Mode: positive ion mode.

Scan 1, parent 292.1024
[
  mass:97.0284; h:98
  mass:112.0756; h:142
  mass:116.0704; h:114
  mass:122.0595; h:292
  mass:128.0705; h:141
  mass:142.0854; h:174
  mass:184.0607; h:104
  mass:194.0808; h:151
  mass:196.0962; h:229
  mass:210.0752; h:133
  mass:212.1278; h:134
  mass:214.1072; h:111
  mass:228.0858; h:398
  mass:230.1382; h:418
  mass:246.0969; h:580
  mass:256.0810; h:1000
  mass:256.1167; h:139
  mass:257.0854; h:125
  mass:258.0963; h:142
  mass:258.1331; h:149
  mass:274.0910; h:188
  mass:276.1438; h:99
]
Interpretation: Likely formula C11H17NO8 ([M+H]+, ion C11H18NO8+). Likely class: Carboxylic acids and derivatives. RT = 0.4 min.
Annotated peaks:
97.0284: C5H5O2+
112.0756: C6H10NO+
116.0704: C5H10NO2+
122.0595: C7H8NO+
128.0705: C6H10NO2+
142.0854: C7H12NO2+
184.0607: C8H10NO4+
194.0808: C10H12NO3+
196.0962: C10H14NO3+
210.0752: C10H12NO4+
214.1072: C10H16NO4+
228.0858: C10H14NO5+
246.0969: C10H16NO6+
256.0810: C11H14NO6+
274.0910: C11H16NO7+
Ranked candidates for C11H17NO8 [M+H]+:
O=C(O)C1CCCN1C(=O)C1OC(O)C(O)C(O)C1O (in silico) (0.12)
not listed (0.88)

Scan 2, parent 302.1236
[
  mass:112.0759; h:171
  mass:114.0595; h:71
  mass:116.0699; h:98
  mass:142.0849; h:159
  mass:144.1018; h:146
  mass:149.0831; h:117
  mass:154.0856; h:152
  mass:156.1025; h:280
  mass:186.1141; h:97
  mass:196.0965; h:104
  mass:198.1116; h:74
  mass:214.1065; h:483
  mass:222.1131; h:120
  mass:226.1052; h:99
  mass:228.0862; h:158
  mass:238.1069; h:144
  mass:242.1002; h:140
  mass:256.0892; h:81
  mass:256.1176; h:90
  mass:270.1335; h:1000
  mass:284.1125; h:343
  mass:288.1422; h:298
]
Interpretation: Tentative composition C13H20NO7+. RT = 0.5 min.
Annotated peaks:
112.0759: C6H10NO+
116.0699: C5H10NO2+
144.1018: C7H14NO2+
149.0831: C9H11NO+•
154.0856: C8H12NO2+
156.1025: C8H14NO2+
196.0965: C10H14NO3+
198.1116: C10H16NO3+
214.1065: C10H16NO4+
222.1131: C12H16NO3+
228.0862: C10H14NO5+
238.1069: C12H16NO4+
256.1176: C12H18NO5+
284.1125: C13H18NO6+

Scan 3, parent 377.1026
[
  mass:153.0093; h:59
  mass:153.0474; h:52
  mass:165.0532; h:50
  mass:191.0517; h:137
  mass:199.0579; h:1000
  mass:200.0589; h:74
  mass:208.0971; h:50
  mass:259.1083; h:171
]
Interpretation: No confident formula. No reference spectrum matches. RT = 1.2 min

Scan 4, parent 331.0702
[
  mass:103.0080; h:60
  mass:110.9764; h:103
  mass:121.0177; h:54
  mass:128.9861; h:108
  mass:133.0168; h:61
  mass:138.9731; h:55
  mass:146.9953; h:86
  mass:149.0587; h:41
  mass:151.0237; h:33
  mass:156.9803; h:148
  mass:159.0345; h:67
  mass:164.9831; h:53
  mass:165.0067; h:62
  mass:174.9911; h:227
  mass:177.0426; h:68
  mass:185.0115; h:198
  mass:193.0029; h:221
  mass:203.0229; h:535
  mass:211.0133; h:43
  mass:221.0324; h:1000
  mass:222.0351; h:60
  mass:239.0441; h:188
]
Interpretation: Reads as calcium adduct ion (CaC12H19O8+). RT = 1.6 min

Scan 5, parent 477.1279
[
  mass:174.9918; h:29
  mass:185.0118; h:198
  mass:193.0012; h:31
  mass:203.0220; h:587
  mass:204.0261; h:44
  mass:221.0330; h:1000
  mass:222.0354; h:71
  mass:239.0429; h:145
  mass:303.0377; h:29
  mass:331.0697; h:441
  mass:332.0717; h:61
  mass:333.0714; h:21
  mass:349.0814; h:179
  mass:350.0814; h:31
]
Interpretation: Likely metal adduct ion. RT = 1.6 min

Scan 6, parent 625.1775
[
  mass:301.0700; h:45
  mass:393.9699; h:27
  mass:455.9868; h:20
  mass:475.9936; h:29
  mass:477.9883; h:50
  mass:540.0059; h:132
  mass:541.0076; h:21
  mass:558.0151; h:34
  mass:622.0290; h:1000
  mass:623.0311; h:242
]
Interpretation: Ion formula C28H33O16+; adduct and structure open. Much of the strong signal is not assigned to this ion. RT = 2.3 min

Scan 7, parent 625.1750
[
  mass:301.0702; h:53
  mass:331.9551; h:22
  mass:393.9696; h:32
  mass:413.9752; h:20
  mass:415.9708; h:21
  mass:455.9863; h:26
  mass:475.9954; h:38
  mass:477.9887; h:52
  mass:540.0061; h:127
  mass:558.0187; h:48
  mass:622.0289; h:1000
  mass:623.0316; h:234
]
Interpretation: Ion formula C28H33O16+; adduct and structure open. Much of the strong signal is not assigned to this ion. RT = 2.3 min

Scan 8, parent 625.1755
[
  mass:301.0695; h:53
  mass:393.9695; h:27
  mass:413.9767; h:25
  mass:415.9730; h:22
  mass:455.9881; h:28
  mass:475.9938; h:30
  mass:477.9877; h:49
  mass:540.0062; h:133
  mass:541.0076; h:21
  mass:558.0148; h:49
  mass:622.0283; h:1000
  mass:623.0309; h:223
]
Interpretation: Ion formula C28H33O16+; adduct and structure open. Much of the strong signal is not assigned to this ion. RT = 2.4 min

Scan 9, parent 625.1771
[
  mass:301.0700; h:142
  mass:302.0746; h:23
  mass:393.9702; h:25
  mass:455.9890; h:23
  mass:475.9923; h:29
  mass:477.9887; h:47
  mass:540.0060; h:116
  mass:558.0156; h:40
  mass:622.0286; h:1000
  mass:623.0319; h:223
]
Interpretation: Ion formula C28H33O16+; adduct and structure open. Much of the strong signal is not assigned to this ion. RT = 2.6 min

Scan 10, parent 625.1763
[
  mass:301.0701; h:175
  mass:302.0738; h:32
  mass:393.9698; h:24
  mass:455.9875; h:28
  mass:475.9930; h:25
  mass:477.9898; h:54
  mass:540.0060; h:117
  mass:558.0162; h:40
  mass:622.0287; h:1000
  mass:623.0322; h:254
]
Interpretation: Ion formula C28H33O16+; adduct and structure open. Much of the strong signal is not assigned to this ion. RT = 2.6 min

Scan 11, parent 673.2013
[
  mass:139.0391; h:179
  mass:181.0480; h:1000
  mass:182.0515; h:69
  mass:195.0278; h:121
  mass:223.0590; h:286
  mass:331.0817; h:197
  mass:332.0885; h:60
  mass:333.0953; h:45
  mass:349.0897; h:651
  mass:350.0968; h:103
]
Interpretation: Ion formula C29H37O18+; adduct and structure open. RT = 2.8 min.
Annotated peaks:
139.0391: C7H7O3+
195.0278: C9H7O5+
223.0590: C11H11O5+
331.0817: C17H15O7+
333.0953: C17H17O7+
349.0897: C17H17O8+

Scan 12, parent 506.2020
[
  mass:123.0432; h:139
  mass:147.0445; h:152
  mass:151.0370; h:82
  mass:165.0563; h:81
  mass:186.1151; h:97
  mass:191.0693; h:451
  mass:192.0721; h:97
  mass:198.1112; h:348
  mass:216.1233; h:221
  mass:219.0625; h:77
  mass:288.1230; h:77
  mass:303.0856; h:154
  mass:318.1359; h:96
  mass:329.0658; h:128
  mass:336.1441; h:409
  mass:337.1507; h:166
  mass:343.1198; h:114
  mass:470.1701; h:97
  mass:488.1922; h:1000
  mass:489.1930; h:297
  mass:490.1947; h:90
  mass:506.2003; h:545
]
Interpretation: Likely formula C25H31NO10 ([M+H]+, ion C25H32NO10+). RT = 3.0 min.
Annotated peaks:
123.0432: C7H7O2+
147.0445: C9H7O2+
191.0693: C11H11O3+
198.1112: C10H16NO3+
216.1233: C10H18NO4+
288.1230: C16H18NO4+
303.0856: C16H15O6+
329.0658: C17H13O7+
336.1441: C17H22NO6+
343.1198: C22H17NO3+•
488.1922: C25H30NO9+
506.2003: C25H32NO10+ precursor

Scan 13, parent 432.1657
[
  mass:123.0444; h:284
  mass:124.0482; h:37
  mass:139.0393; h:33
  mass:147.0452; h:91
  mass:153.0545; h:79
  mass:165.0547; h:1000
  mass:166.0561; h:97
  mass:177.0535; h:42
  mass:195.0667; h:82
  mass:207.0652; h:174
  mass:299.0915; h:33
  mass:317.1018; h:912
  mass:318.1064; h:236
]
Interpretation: Tentative composition C22H26NO8+. RT = 3.1 min.
Annotated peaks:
123.0444: C7H7O2+
153.0545: C8H9O3+
165.0547: C9H9O3+
177.0535: C10H9O3+
207.0652: C11H11O4+
317.1018: C17H17O6+

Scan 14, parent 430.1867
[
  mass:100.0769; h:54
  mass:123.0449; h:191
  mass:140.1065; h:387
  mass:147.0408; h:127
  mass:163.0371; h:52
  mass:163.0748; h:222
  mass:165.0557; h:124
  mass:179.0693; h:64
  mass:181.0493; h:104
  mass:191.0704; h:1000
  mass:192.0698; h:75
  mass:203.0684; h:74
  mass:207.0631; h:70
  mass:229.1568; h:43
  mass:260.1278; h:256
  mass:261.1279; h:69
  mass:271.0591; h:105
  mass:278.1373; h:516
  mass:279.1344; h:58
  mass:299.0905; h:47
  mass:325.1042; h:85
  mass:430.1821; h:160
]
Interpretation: Likely formula C23H27NO7 ([M+H]+, ion C23H28NO7+). RT = 3.2 min.
Annotated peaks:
140.1065: C8H14NO+
163.0748: C10H11O2+
179.0693: C10H11O3+
181.0493: C9H9O4+
191.0704: C11H11O3+
260.1278: C15H18NO3+
261.1279: C19H17O+
271.0591: C15H11O5+
278.1373: C15H20NO4+
299.0905: C17H15O5+
430.1821: C23H28NO7+ precursor

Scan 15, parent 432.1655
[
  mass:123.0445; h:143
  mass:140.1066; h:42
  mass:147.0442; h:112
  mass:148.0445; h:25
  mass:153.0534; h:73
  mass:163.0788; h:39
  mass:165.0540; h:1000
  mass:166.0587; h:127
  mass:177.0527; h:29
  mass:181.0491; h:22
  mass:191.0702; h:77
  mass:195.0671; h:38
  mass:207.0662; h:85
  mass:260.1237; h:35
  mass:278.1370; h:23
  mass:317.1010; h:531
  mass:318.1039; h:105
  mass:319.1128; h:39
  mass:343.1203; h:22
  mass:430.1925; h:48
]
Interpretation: Tentative composition C22H26NO8+. RT = 3.3 min.
Annotated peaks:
123.0445: C7H7O2+
140.1066: C8H14NO+
147.0442: C9H7O2+
153.0534: C8H9O3+
165.0540: C9H9O3+
191.0702: C11H11O3+
317.1010: C17H17O6+

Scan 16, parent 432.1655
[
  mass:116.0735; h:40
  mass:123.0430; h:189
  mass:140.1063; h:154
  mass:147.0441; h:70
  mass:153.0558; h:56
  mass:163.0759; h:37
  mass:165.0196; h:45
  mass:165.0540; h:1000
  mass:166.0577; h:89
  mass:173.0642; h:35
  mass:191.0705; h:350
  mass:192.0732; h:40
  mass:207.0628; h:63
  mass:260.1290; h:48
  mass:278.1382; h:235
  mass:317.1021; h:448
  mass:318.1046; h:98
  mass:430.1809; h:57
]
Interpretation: Tentative composition C22H26NO8+. RT = 3.4 min.
Annotated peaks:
123.0430: C7H7O2+
140.1063: C8H14NO+
147.0441: C9H7O2+
165.0540: C9H9O3+
191.0705: C11H11O3+
260.1290: C15H18NO3+
278.1382: C15H20NO4+
317.1021: C17H17O6+

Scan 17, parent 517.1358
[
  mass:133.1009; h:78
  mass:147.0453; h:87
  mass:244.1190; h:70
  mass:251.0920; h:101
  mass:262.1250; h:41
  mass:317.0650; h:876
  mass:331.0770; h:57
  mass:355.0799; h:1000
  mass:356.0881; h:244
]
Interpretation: Tentative composition C25H25O12+. RT = 3.6 min.
Annotated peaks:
133.1009: C10H13+
251.0920: C13H15O5+
317.0650: C16H13O7+
355.0799: C19H15O7+
356.0881: C19H16O7+•
Ranked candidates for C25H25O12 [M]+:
COc1cc(-c2[o+]c3cc(O)cc4c3c(c2OC2OC(CO)C(O)C(O)C2O)C=CO4)cc(OC)c1O (0.40)
not listed (0.60)

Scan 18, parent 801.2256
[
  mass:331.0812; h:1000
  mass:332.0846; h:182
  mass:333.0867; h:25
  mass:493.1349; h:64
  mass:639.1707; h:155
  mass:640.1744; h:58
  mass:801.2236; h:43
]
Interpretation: Tentatively COc1cc(-c2[o+]c3cc(O)cc(OC4OC(COC(=O)C=Cc5ccc(O)cc5)C(O)C(O)C4O)c3cc2OC2OC(CO)C(O)C(O)C2O)cc(OC)c1O or a related isomer (C38H41O19, [M]+). Likely class: Flavonoids. RT = 3.9 min.
Annotated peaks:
331.0812: C17H15O7+
493.1349: C23H25O12+
639.1707: C32H31O14+
801.2236: C38H41O19+ precursor
Ranked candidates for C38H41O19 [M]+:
COc1cc(-c2[o+]c3cc(O)cc(OC4OC(CO)C(O)C(O)C4O)c3cc2OC2OC(COC(=O)C=Cc3ccc(O)cc3)C(O)C(O)C2O)cc(OC)c1O (0.17)
COc1cc(-c2[o+]c3cc(O)cc(OC4OC(COC(=O)C=Cc5ccc(O)cc5)C(O)C(O)C4O)c3cc2OC2OC(CO)C(O)C(O)C2O)cc(OC)c1O (0.10)
not listed (0.73)

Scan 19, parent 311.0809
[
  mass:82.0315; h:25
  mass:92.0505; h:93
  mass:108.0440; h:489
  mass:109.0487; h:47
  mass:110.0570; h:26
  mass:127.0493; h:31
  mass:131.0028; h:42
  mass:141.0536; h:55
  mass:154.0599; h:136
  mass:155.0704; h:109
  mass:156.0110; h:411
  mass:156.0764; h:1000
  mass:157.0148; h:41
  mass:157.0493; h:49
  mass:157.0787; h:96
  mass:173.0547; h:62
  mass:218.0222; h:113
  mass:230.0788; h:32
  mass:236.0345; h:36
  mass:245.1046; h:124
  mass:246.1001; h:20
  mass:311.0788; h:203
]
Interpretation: Likely Sulfadimethoxine, COc1cc(NS(=O)(=O)c2ccc(N)cc2)nc(OC)n1 (C12H14N4O4S, [M+H]+). Likely class: Benzene and substituted derivatives. RT = 4.4 min.
Annotated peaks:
108.0440: C6H6NO+
141.0536: C7H9O3+
154.0599: C6H8N3O2+ (*Nc1cc(OC)nc(OC)n1)
155.0704: C8H11O3+
156.0110: C6H6NO2S+ (*S(=O)(=O)c1ccc(N)cc1)
156.0764: C6H10N3O2+ (*Nc1cc(OC)nc(OC)n1)
157.0493: C7H9O4+
173.0547: C6H9N2O4+
218.0222: C6H8N3O4S+ (*S(=O)(=O)Nc1cc(OC)nc(OC)n1)
311.0788: C12H15N4O4S+ precursor
Ranked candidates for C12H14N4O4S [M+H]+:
Sulfadimethoxine, COc1cc(NS(=O)(=O)c2ccc(N)cc2)nc(OC)n1 (0.79)
sulphamoprine, COc1cc(OC)nc(NS(=O)(=O)c2ccc(N)cc2)n1 (0.09)
Sulfadoxine, COc1ncnc(NS(=O)(=O)c2ccc(N)cc2)c1OC (0.05)
not listed (0.07)

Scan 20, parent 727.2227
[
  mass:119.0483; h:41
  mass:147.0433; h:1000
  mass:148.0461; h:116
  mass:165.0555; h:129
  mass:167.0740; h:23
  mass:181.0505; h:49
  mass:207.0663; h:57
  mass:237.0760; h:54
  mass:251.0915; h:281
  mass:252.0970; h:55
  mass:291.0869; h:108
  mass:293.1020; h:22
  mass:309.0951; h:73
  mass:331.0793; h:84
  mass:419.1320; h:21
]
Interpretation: Tentative composition C36H39O16+. RT = 4.5 min.
Annotated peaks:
119.0483: C8H7O+
147.0433: C9H7O2+
237.0760: C12H13O5+
251.0915: C13H15O5+
291.0869: C15H15O6+
309.0951: C15H17O7+
331.0793: C17H15O7+

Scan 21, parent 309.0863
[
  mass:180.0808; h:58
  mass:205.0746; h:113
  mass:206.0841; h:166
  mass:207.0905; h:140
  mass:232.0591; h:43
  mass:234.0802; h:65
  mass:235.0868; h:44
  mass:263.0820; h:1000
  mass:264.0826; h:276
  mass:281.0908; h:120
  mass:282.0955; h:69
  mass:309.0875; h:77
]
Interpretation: Likely Flazin, O=C(O)c1cc2c([nH]c3ccccc32)c(-c2ccc(CO)o2)n1 (C17H12N2O4, [M+H]+). Likely class: Harmala alkaloids. RT = 4.6 min.
Annotated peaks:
180.0808: C13H10N+
205.0746: C14H9N2+
206.0841: C14H10N2+•
207.0905: C14H11N2+
232.0591: C12H10NO4+
235.0868: C15H11N2O+
263.0820: C16H11N2O2+
281.0908: C16H13N2O3+
309.0875: C17H13N2O4+ precursor
Ranked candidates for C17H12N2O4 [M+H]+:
Flazin, O=C(O)c1cc2c([nH]c3ccccc32)c(-c2ccc(CO)o2)n1 (0.81)
not listed (0.19)

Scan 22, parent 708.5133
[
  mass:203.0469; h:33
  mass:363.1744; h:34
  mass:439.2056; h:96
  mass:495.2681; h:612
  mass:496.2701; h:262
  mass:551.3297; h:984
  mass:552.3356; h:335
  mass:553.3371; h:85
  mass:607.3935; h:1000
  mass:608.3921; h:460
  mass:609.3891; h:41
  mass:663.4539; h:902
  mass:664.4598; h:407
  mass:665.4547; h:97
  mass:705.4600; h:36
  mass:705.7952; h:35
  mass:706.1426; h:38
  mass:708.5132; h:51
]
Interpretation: Precursor loses C2H7N to 663.4539. Candidate ion formulas, none certain: C51H66NO+ (score 0.35, explains 70%). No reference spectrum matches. RT = 11.8 min

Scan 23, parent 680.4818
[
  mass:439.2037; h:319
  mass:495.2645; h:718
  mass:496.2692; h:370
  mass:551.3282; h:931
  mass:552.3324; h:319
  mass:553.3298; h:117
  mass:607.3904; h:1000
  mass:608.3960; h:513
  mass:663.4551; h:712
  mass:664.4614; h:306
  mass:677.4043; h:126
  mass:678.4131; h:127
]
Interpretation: Likely Tris(2,4-di-tert-butylphenyl)phosphate, CC(C)(C)c1ccc(OP(=O)(Oc2ccc(C(C)(C)C)cc2C(C)(C)C)Oc2ccc(C(C)(C)C)cc2C(C)(C)C)c(C(C)(C)C)c1 (C42H63O4P, [M+NH4]+). Likely class: Organic phosphoric acids and derivatives. RT = 11.8 min.
Annotated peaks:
439.2037: C26H32O4P+
495.2645: C30H40O4P+
551.3282: C34H48O4P+
607.3904: C38H56O4P+
608.3960: C38H57O4P+•
663.4551: C42H64O4P+
Ranked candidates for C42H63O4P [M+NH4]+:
Tris(2,4-di-tert-butylphenyl)phosphate, CC(C)(C)c1ccc(OP(=O)(Oc2ccc(C(C)(C)C)cc2C(C)(C)C)Oc2ccc(C(C)(C)C)cc2C(C)(C)C)c(C(C)(C)C)c1 (0.80)
not listed (0.20)

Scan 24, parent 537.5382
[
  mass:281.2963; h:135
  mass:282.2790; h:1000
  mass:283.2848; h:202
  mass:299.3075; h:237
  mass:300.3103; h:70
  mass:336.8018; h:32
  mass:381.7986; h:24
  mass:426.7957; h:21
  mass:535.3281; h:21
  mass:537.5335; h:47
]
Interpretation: Tentatively N-[2-(hexadecanoylamino)ethyl]hexadecanamide, CCCCCCCCCCCCCCCC(=O)NCCNC(=O)CCCCCCCCCCCCCCC or a related isomer (C34H68N2O2, [M+H]+). Likely class: Fatty Acyls. RT = 11.9 min.
Annotated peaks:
281.2963: C18H37N2+
282.2790: C18H36NO+
537.5335: C34H69N2O2+ precursor
Ranked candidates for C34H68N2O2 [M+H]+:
N-[2-(hexadecanoylamino)ethyl]hexadecanamide, CCCCCCCCCCCCCCCC(=O)NCCNC(=O)CCCCCCCCCCCCCCC (0.65)
not listed (0.35)

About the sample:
Source given for the study: food fermentation metagenome
MS platform: maXis
Preparation in this study: Standard ethanol extraction; C18 reversed-phase UHPLC, Bruker maXis Impact QTOF, positive polarity LC-MS/MS.
Material: barefoot merlot
Extract: ethanol
Food category: Wine_table_red
Method: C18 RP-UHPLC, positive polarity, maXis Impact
Data set: GFOP - Food - Plate18 fermentedLQ
Keywords: Global FoodOmics, GFOP, food, fermented, liquid, beverage
Repository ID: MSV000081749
